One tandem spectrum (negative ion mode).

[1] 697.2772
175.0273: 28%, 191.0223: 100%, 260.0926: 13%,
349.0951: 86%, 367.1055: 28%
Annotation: Formula candidates: C39H41N2O10- 0.26. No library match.
